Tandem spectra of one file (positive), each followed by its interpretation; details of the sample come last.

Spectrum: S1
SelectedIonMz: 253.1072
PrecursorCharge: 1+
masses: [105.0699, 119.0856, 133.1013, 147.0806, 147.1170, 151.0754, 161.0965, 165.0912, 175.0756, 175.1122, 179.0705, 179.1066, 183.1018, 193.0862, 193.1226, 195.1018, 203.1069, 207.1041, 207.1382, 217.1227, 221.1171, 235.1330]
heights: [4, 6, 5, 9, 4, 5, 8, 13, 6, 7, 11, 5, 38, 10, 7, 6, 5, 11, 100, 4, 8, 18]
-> The ion is C13H17O5+. Much of the strong signal is not assigned to this ion. Retention time: 6.6 min.

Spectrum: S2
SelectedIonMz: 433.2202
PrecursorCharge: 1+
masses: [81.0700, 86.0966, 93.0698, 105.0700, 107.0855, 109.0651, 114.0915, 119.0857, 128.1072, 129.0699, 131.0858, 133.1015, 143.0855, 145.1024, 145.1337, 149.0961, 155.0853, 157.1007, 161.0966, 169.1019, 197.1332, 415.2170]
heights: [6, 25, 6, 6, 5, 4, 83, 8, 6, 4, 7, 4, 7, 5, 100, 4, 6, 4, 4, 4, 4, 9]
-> Fragments with one fitting formula: 155.0853 C12H11+, 145.1337 C7H17N2O+, 143.0855 C11H11+, 128.1072 C7H14NO+, 119.0857 C9H11+, 114.0915 C6H12NO+, 105.0700 C8H9+, 93.0698 C7H9+, 86.0966 C5H12N+, 81.0700 C6H9+. Tentative formulas, best first: C20H29N6O5+ (88% of fragment height). Retention time: 7.0 min.

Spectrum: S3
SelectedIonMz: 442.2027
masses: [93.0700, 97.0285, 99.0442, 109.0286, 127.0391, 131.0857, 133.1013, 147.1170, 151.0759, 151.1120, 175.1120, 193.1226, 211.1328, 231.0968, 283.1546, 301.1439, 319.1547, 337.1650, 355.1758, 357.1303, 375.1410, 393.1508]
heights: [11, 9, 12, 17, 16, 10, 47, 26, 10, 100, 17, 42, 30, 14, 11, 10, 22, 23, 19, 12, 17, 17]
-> Fragments with one fitting formula: 151.1120 C10H15O+, 151.0759 C9H11O2+, 147.1170 C11H15+, 127.0391 C6H7O3+, 109.0286 C6H5O2+, 99.0442 C5H7O2+, 97.0285 C5H5O2+, 93.0700 C7H9+. Retention time: 7.0 min.

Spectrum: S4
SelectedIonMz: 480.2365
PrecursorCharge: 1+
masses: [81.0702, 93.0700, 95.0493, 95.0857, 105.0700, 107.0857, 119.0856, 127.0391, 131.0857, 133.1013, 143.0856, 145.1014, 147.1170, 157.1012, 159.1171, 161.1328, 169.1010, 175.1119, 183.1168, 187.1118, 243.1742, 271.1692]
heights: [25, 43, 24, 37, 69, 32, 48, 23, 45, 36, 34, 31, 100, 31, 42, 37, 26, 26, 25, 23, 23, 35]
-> Fragments with one fitting formula: 169.1010 C13H13+, 161.1328 C12H17+, 159.1171 C12H15+, 157.1012 C12H13+, 147.1170 C11H15+, 143.0856 C11H11+, 127.0391 C6H7O3+, 119.0856 C9H11+, 107.0857 C8H11+, 105.0700 C8H9+, 95.0857 C7H11+, 95.0493 C6H7O+, 93.0700 C7H9+, 81.0702 C6H9+. Tentative formulas, best first: C21H39NO9P+ (100% of fragment height). Retention time: 7.3 min.

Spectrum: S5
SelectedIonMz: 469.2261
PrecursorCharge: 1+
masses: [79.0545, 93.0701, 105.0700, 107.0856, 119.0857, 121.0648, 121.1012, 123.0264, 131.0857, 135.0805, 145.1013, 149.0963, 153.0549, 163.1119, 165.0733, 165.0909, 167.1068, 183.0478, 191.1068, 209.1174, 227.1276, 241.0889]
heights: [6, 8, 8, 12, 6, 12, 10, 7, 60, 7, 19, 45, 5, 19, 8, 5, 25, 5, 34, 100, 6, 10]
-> Tentative formulas, best first: C24H37O7S+ (100% of fragment height). If right, neutral C24H36O7S, [M+H]+. Under C24H37O7S+: fragments: 241.0889 C12H17O3S+, 227.1276 C12H19O4+, 209.1174 C12H17O3+, 191.1068 C12H15O2+, 183.0478 C9H11O2S+, 167.1068 C10H15O2+, 165.0909 C10H13O2+, 165.0733 C10H13S+, 163.1119 C11H15O+, 153.0549 C8H9O3+, 135.0805 C9H11O+, 123.0264 C7H7S+, 121.0648 C8H9O+, 119.0857 C9H11+, 107.0856 C8H11+, 105.0700 C8H9+, 93.0701 C7H9+, 79.0545 C6H7+. Retention time: 7.5 min.

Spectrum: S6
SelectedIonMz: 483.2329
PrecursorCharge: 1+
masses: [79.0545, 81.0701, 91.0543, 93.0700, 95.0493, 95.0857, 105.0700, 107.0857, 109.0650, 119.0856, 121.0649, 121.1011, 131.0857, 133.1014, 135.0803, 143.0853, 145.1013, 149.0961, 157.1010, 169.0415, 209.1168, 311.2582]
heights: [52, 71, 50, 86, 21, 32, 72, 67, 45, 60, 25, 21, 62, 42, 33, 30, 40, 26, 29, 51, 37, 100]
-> Fragments with one fitting formula: 157.1010 C12H13+, 143.0853 C11H11+, 135.0803 C9H11O+, 121.0649 C8H9O+, 119.0856 C9H11+, 109.0650 C7H9O+, 107.0857 C8H11+, 105.0700 C8H9+, 95.0857 C7H11+, 95.0493 C6H7O+, 93.0700 C7H9+, 91.0543 C7H7+, 81.0701 C6H9+, 79.0545 C6H7+. Retention time: 7.5 min.

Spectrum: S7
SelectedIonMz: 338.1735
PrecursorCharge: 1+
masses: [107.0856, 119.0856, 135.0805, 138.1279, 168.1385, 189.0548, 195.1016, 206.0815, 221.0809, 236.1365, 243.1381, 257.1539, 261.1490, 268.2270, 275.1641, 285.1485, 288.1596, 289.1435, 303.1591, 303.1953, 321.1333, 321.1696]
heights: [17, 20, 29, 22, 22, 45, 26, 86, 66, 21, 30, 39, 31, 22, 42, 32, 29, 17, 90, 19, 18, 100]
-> Likely calcium adduct ion: CaC13H29N3O3Na+. Retention time: 7.6 min.

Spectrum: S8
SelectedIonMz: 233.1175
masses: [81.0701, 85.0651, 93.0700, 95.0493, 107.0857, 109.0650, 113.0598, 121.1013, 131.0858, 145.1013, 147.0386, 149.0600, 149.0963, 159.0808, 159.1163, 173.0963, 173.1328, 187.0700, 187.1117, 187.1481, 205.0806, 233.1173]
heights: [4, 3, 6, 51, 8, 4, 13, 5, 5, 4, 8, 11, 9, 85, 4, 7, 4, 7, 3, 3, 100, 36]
label: [null, null, "C7H9+", "C6H7O+", "C8H11+", null, "C6H9O2+", null, null, null, null, "C9H9O2+ (C5H8O lost)", null, "C11H11O+ (C3H6O2 lost)", null, "C12H13O+ (C2H4O2 lost)", null, null, null, null, null, "precursor"]
-> The ion is C14H17O3+. Retention time: 7.9 min.

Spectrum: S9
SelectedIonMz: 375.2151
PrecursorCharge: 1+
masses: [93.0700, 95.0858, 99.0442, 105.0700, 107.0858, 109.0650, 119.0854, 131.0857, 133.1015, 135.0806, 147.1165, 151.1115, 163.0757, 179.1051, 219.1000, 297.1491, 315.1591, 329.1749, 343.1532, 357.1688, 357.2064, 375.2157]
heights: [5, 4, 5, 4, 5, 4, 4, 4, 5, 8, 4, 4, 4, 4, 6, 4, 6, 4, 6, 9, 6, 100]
label: ["C7H9+", "C7H11+", "C5H7O2+", "C8H9+", "C8H11+", "C7H9O+", "C9H11+", null, null, "C9H11O+", "C11H15+", "C10H15O+", "C10H11O2+", "C9H16NaO2+", "C11H16NaO3+", null, null, null, null, null, null, "precursor"]
-> Ion formula probably C20H32NaO5+. Another ion of the same compound would help confirm this. Retention time: 8.0 min.

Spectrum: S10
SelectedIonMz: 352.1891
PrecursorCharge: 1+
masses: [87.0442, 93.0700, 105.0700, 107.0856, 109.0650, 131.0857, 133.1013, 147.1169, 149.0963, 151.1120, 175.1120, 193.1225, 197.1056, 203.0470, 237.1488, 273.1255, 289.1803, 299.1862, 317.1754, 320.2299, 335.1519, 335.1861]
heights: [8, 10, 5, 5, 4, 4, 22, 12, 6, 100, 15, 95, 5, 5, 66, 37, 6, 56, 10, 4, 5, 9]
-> Fragments with one fitting formula: 151.1120 C10H15O+, 147.1169 C11H15+, 107.0856 C8H11+, 93.0700 C7H9+, 87.0442 C4H7O2+. Retention time: 8.2 min.

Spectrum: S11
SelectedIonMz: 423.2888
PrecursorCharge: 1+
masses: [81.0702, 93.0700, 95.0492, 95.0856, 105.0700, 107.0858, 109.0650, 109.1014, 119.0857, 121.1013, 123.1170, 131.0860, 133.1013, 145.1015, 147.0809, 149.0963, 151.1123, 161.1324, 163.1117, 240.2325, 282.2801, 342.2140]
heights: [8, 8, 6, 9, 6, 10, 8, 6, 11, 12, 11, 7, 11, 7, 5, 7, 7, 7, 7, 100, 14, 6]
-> Fragments with one fitting formula: 163.1117 C11H15O+, 161.1324 C12H17+, 151.1123 C10H15O+, 123.1170 C9H15+, 119.0857 C9H11+, 109.1014 C8H13+, 109.0650 C7H9O+, 107.0858 C8H11+, 105.0700 C8H9+, 95.0856 C7H11+, 95.0492 C6H7O+, 93.0700 C7H9+, 81.0702 C6H9+. Retention time: 8.3 min.

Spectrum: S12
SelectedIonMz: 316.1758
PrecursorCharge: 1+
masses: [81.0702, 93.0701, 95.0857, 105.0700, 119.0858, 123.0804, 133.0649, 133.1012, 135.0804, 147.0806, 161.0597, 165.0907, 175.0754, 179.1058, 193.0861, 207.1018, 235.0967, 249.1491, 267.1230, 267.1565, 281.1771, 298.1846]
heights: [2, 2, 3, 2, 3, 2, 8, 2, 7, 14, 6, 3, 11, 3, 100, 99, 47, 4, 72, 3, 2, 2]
label: [null, null, null, null, null, null, "C9H9O+", null, "C9H11O+", "C10H11O+", "C10H9O2+", null, null, null, null, "C12H15O3+", "C13H15O4+ (C2H11NO2 lost)", null, "C14H19O5+ (CH7NO lost)", null, null, null]
-> C15H26NO6+; most likely C15H22O6 as [M+NH4]+. No structure assigned. Retention time: 8.4 min.

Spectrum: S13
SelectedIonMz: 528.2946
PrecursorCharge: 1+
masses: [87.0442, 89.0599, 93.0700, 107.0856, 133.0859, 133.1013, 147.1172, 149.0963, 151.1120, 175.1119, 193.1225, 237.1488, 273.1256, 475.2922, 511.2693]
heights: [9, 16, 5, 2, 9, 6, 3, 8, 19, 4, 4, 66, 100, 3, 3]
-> Fragments with one fitting formula: 151.1120 C10H15O+, 89.0599 C4H9O2+, 87.0442 C4H7O2+. Retention time: 8.5 min.

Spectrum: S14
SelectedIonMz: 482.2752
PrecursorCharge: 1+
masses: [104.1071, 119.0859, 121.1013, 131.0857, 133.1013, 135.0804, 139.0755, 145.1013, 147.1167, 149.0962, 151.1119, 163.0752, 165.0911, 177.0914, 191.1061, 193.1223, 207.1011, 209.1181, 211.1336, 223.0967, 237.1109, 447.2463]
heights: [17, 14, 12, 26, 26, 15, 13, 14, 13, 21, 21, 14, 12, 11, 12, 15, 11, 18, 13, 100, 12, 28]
label: [null, "C9H11+", null, null, null, "C9H11O+", "C8H11O2+", null, "C11H15+", null, "C10H15O+", "C10H11O2+", "C10H13O2+", "C11H13O2+", "C12H15O2+", "C12H17O2+", "C12H15O3+", "C12H17O3+", "C12H19O3+", "C12H15O4+", null, null]
-> C25H40NO8+; most likely C25H36O8 as [M+NH4]+. No structure assigned. This scan alone may not settle the call. Retention time: 8.5 min.

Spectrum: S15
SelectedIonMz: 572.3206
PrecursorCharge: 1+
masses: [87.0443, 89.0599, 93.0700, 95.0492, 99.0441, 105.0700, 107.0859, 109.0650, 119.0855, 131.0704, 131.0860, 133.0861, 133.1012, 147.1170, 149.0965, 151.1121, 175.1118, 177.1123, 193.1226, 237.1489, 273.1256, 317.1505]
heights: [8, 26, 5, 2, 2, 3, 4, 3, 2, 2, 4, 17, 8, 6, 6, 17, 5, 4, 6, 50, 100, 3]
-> Fragments with one fitting formula: 151.1121 C10H15O+, 147.1170 C11H15+, 89.0599 C4H9O2+, 87.0443 C4H7O2+. Retention time: 8.5 min.

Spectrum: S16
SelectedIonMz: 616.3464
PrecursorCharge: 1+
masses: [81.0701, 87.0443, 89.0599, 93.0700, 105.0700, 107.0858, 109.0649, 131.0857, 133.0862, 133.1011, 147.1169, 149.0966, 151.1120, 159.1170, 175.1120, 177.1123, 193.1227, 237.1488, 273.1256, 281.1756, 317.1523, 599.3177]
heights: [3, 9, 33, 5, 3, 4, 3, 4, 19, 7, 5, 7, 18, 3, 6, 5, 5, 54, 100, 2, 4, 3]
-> Tentative formulas, best first: C27H55NO12P+ (97% of fragment height); C32H51NNaO9+ (97% of fragment height). Under C27H55NO12P+: main product ions: 273.1256 C13H22O4P+, 237.1488 C14H21O3+, 193.1227 C12H17O2+, 177.1123 C8H17O4+, 175.1120 C12H15O+, 151.1120 C10H15O+, 147.1169 C11H15+, 107.0858 C8H11+, 93.0700 C7H9+, 89.0599 C4H9O2+, 87.0443 C4H7O2+. Retention time: 8.6 min.

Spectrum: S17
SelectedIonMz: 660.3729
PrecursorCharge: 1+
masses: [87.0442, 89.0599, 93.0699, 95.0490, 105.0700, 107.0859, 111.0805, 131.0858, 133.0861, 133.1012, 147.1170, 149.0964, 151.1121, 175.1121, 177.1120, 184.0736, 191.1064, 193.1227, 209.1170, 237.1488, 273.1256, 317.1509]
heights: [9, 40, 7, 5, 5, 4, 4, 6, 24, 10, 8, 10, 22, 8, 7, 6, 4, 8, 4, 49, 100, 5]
label: ["C4H7O2+", null, "C7H9+", "C6H7O+", "C8H9+", "C8H11+", null, null, null, null, "C11H15+", null, "C10H15O+", "C12H15O+", null, null, "C12H15O2+", "C12H17O2+", "C12H17O3+", "C14H21O3+", "C18H15N3+•", null]
-> Ion formula probably C32H50N7O8+. This spectrum alone may not be enough to confirm it. Retention time: 8.6 min.
Candidates for C32H49N7O8 [M+H]+, with the chance of each: CC(C)C(NC(=O)C1CCCN1C(=O)C1CCCN1C(=O)C1CCCN1C(=O)CN)C(=O)N1CCCC1C(=O)N1CCCC1C(=O)O (in silico) (11%); not listed (89%)

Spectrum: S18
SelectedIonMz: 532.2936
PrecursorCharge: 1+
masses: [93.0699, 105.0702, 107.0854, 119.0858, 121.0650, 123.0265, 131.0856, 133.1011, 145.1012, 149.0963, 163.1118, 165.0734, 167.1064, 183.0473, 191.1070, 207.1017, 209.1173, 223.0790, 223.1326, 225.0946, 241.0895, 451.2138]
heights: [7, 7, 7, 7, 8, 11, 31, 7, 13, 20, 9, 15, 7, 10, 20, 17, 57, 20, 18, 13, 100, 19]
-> Tentative formulas, best first: C26H46NO8S+ (95% of fragment height). If right, neutral C26H45NO8S, [M+H]+. Under C26H46NO8S+: main product ions: 241.0895 C12H17O3S+, 225.0946 C12H17O2S+, 223.1326 C13H19O3+, 223.0790 C12H15O2S+, 209.1173 C12H17O3+, 207.1017 C12H15O3+, 191.1070 C12H15O2+, 183.0473 C9H11O2S+, 167.1064 C10H15O2+, 165.0734 C10H13S+, 163.1118 C11H15O+, 123.0265 C7H7S+, 121.0650 C8H9O+, 119.0858 C9H11+, 107.0854 C8H11+, 105.0702 C8H9+, 93.0699 C7H9+. Retention time: 8.7 min.

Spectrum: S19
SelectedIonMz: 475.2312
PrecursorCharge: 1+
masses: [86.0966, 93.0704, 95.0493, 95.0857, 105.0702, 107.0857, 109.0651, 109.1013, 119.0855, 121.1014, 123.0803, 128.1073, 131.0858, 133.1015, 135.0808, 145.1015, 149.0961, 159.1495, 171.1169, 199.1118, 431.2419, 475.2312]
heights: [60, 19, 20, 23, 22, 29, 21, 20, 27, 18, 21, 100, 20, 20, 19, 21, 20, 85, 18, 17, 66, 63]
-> Mass differences fit CO2 to 431.2419. Fragments with one fitting formula: 171.1169 C13H15+, 159.1495 C8H19N2O+, 135.0808 C9H11O+, 128.1073 C7H14NO+, 123.0803 C8H11O+, 119.0855 C9H11+, 109.1013 C8H13+, 109.0651 C7H9O+, 107.0857 C8H11+, 105.0702 C8H9+, 95.0857 C7H11+, 95.0493 C6H7O+, 93.0704 C7H9+, 86.0966 C5H12N+. Retention time: 8.8 min.

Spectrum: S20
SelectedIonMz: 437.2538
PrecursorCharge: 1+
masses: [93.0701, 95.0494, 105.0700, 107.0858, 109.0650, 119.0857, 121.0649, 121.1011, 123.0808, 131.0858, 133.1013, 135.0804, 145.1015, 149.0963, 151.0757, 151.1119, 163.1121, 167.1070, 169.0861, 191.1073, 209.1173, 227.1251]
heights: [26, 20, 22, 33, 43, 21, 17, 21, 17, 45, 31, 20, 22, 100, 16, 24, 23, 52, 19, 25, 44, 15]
label: ["C7H9+", "C6H7O+", "C8H9+", "C8H11+", "C7H9O+", "C9H11+", "C8H9O+", null, "C8H11O+", null, null, "C9H11O+", null, null, "C9H11O2+", "C10H15O+", "C11H15O+", "C10H15O2+", "C9H13O3+", "C12H15O2+", "C12H17O3+", null]
-> C24H37O7+; most likely C24H36O7 as [M+H]+. No structure assigned. Retention time: 9.0 min.

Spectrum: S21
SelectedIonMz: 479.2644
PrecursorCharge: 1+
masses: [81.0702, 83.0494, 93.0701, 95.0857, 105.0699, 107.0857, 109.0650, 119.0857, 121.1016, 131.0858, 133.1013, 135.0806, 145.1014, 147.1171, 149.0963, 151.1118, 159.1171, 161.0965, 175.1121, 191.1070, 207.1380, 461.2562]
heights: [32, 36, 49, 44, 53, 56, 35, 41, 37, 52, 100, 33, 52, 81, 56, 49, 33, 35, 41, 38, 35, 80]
label: ["C6H9+", "C5H7O+", "C7H9+", "C7H11+", "C8H9+", "C8H11+", "C7H9O+", "C9H11+", null, null, null, "C9H11O+", null, "C11H15+", null, "C10H15O+", "C12H15+", "C11H13O+", "C12H15O+", "C12H15O2+", "C13H19O2+", null]
-> C26H39O8+; most likely C26H38O8 as [M+H]+. No structure assigned. Retention time: 9.7 min.

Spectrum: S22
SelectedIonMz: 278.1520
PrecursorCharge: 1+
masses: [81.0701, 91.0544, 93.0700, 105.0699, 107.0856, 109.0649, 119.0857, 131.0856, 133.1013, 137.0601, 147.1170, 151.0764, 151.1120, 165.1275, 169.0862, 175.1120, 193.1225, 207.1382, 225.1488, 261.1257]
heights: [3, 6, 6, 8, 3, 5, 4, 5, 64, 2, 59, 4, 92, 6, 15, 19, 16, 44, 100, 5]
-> Tentative formulas, best first: C12H25NO4P+ (97% of fragment height). If right, neutral C12H24NO4P, [M+H]+. Under C12H25NO4P+: fragments: 261.1257 C12H22O4P+, 175.1120 C12H15O+, 165.1275 C11H17O+, 151.1120 C10H15O+, 147.1170 C11H15+, 109.0649 C7H9O+, 105.0699 C8H9+, 93.0700 C7H9+, 91.0544 C7H7+. Retention time: 9.7 min.

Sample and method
Source given for the study: Ocean Environmental Samples
Mass spectrometer: Q Exactive
Method: Q Exactive
Setting: ocean, CCE P2107 cruise
Project: 220420 CCEP2107JA EnvMetabOrbi
Keywords: Ocean
Repository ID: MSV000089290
